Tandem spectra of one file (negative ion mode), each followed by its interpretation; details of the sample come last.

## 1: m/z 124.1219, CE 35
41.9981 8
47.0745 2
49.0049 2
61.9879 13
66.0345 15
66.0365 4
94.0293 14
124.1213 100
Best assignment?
No confident formula. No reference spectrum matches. Eluted at 8.9 min.

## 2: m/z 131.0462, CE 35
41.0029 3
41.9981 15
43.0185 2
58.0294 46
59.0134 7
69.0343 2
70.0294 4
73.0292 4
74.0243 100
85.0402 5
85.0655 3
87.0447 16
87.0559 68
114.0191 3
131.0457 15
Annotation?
Likely Glycyl-glycine, NCC(=O)NCC(=O)O or a close isomer (C4H8N2O3, [M-H]-). Likely class: Carboxylic acids and derivatives. Estimated probability 0.73. Eluted at 8.9 min.
Chance of each structure for C4H8N2O3 [M-H]-: Glycyl-glycine, NCC(=O)NCC(=O)O 73%; 2-[(1-amino-2-oxoethyl)amino]acetic acid, NC(C=O)NCC(=O)O 4%; something else 23%
Annotated peaks: 131.0457: C4H7N2O3- (precursor); 87.0559: C3H7N2O- (loss of CO2); 85.0402: C3H5N2O- (loss of CH2O2); 74.0243: C2H4NO2- (loss of C2H3NO); 70.0294: C3H4NO- (loss of CH3NO2); 59.0134: C2H3O2- (loss of C2H4N2O); 58.0294: C2H4NO- (loss of C2H3NO2); 41.9981: CNO- (loss of C3H7NO2)

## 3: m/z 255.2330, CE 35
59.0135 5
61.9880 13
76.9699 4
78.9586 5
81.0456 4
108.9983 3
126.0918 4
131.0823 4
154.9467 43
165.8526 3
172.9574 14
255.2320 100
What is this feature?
Best ion formula, uncertain: C16H31O2-. Eluted at 8.9 min.

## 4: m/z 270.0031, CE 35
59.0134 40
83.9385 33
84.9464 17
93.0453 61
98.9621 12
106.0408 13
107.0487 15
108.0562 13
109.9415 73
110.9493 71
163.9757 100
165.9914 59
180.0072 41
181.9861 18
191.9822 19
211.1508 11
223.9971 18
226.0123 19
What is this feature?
Neutral losses: CO2 to 226.0123, CH2O2 to 223.9971. Fragments with one fitting formula: 106.0408 C5H4N3-, 93.0453 C5H5N2-, 59.0134 C2H3O2-. No confident formula. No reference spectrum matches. Eluted at 8.9 min.

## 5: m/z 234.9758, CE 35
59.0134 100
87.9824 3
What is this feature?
Fragments with one fitting formula: 59.0134 C2H3O2-. Ranked ion formulas (unconfirmed): C6H4ClN2O6- (56% of fragment height). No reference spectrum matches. Eluted at 8.9 min.

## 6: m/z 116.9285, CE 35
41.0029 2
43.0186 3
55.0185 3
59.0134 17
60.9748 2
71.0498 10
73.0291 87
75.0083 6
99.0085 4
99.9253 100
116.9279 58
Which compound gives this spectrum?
Likely inorganic or metal-containing ion. This scan alone may not settle the call. Estimated probability 0.78. The spectrum may be mixed. Eluted at 8.9 min.

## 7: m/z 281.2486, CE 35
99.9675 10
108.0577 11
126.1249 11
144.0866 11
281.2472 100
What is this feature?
Composition C18H33O2-; not identified further. Eluted at 8.9 min.

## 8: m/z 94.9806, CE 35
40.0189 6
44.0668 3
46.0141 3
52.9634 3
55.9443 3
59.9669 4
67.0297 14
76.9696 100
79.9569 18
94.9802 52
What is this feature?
Likely inorganic or metal-containing ion. Estimated probability 0.80. Eluted at 8.9 min.

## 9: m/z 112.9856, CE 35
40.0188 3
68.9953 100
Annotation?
Likely Trifluoroacetic acid, O=C(O)C(F)(F)F (C2HF3O2, [M-H]-). Likely class: Carboxylic acids and derivatives. Estimated probability 0.76. Eluted at 8.9 min.
Chance of each structure for C2HF3O2 [M-H]-: Trifluoroacetic acid, O=C(O)C(F)(F)F 76%; something else 24%
Annotated peaks: 68.9953: CF3- (loss of CO2)

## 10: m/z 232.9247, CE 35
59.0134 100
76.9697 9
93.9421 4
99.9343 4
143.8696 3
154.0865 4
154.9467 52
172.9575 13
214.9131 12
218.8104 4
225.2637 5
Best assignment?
Likely inorganic or metal-containing ion. Estimated probability 0.80. Eluted at 8.9 min.

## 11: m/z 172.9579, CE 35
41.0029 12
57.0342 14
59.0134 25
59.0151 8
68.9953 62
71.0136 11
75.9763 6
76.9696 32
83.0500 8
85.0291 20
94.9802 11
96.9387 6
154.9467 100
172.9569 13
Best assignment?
Likely inorganic or metal-containing ion. Estimated probability 0.80. Eluted at 8.9 min.

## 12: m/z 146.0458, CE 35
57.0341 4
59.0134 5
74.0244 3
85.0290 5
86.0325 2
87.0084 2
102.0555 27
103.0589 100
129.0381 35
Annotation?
Composition C5H8NO4-; not identified further. Much of the strong signal is not assigned to this ion. Eluted at 9.0 min.

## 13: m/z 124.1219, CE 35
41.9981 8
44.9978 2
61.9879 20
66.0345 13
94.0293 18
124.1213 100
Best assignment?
No confident formula. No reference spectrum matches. Eluted at 9.0 min.

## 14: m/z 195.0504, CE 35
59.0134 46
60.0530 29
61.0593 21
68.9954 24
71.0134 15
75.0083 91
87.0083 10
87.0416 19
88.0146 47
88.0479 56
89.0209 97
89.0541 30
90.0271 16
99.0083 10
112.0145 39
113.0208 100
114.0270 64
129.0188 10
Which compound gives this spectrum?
Composition C6H11O7-; not identified further. Much of the strong signal is not assigned to this ion. The spectrum may be mixed. Eluted at 9.0 min.

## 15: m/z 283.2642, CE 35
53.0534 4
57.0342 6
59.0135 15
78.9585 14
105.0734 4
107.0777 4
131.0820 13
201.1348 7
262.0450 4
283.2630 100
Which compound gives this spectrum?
Likely formula C18H36O2 ([M-H]-, ion C18H35O2-). Eluted at 9.0 min.

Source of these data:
Source: Homo sapiens
Acquired on: Thermo Orbitrap Fusion Lumos Tribrid
Sample: material: bone marrow serum; method: HILIC negative; time: day 28 after CAR T infusion; treatment: CD19 CAR T cell therapy; clinical group: leukemia, long-term responder to CD19 CAR T therapy; outcome: Long-term responders
Project: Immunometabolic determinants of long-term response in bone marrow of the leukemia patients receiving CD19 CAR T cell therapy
